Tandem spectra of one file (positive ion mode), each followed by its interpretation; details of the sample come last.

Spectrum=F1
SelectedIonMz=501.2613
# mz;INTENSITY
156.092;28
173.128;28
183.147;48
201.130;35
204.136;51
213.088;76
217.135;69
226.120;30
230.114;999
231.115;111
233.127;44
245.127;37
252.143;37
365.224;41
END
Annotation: Ion formula probably C21H37N6O8+. This spectrum alone may not be enough to confirm it. Estimated probability 0.67. RT 194 s.
Peak assignments: m/z 233.127 C13H17N2O2+ | m/z 230.114 C9H16N3O4+ | m/z 204.136 C13H18NO+ | m/z 183.147 C10H19N2O+

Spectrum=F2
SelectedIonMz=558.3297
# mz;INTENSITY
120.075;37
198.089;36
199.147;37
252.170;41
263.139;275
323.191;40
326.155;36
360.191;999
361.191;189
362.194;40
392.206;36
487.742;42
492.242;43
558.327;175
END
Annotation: Tentatively CC(C)C(N)C(=O)NC(C(=O)N1CCCC1C(=O)N1CCCC1C(=O)NC(Cc1ccccc1)C(=O)O)C(C)C or a related isomer (C29H43N5O6, [M+H]+). Class: Polypeptides. A better scan would help confirm this. Estimated probability 0.62. RT 186 s.
Peak assignments: m/z 558.327 precursor | m/z 360.191 C19H26N3O4+ | m/z 323.191 C12H27N4O6+ | m/z 252.170 C13H22N3O2+
Chance of each structure for C29H43N5O6 [M+H]+: 0.62 CC(C)C(N)C(=O)NC(C(=O)N1CCCC1C(=O)N1CCCC1C(=O)NC(Cc1ccccc1)C(=O)O)C(C)C | 0.38 not listed

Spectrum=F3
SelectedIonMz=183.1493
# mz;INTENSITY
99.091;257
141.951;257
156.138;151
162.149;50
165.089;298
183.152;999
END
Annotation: Neutral losses: HCN to 156.138. By mass alone: 99.091 C5H11N2+. No formula scored well. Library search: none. RT 196 s.

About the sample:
Organism or sample type: Staphylococcus aureus
MS platform: maXis
Preparation in this study: Extraction with 50/50 ethyl acetate/methanol, cleanup on Oasis HLB SPE cartridges (30 mg), LC-MS/MS on a maXis instrument.
Study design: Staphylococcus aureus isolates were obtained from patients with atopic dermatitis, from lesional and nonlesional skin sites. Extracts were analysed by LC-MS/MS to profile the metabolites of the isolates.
Sample metadata: extract: ethyl acetate/methanol 50/50, SPE Oasis HLB; clinical group: atopic dermatitis; material: bacterial isolate extract
Title: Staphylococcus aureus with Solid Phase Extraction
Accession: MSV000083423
